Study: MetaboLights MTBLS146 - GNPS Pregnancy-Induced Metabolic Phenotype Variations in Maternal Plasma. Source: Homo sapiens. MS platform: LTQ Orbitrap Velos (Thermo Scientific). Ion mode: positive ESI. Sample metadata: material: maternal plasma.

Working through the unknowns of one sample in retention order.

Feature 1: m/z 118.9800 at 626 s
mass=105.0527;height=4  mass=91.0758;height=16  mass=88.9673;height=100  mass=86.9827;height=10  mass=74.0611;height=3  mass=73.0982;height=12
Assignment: Reads as inorganic or metal-containing ion. This scan alone may not settle the call.

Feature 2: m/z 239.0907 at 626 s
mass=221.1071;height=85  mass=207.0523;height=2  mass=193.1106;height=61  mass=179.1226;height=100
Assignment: Ion formula probably C12H15O5+. This scan alone may not settle the call. Much of the strong signal is not assigned to this ion.

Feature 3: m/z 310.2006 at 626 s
mass=292.2653;height=2  mass=278.2862;height=7  mass=277.3466;height=7  mass=251.1987;height=100[C14H28NaO2+]  mass=167.0832;height=11  mass=157.0497;height=5[C7H9O4+]  mass=149.1092;height=38  mass=144.0944;height=3  mass=131.1067;height=8[C7H15O2+]  mass=121.1115;height=47  mass=107.1410;height=4  mass=93.1156;height=15  mass=91.1009;height=5
Assignment: Tentatively the lipid CAR 8:0 (C15H29NO4, [M+Na]+). This ion alone may not settle the call.

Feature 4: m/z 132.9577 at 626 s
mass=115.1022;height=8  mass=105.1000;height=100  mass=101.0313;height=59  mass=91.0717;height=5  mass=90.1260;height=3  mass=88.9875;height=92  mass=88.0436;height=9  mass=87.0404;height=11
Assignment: Reads as inorganic or metal-containing ion. This scan alone may not settle the call.

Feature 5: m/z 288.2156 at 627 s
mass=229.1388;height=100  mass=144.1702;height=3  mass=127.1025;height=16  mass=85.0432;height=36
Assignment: Ion formula probably C15H30NO4+. This scan alone may not settle the call. Much of the strong signal is not assigned to this ion.

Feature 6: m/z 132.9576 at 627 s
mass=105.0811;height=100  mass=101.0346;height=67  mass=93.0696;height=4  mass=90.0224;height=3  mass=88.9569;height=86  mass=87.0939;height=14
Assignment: Reads as inorganic or metal-containing ion. This scan alone may not settle the call.

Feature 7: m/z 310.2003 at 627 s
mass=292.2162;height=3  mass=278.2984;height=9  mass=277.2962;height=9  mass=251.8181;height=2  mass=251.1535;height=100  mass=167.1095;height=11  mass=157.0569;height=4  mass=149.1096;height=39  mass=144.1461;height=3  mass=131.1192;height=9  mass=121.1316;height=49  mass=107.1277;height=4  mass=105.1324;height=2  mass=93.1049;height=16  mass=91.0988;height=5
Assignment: Ion formula probably C15H29NNaO4+. This ion alone may not settle the call. Much of the strong signal is not assigned to this ion.

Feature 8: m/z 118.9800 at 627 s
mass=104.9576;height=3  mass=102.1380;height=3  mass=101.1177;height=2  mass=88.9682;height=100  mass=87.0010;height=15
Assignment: Reads as inorganic or metal-containing ion. This scan alone may not settle the call.
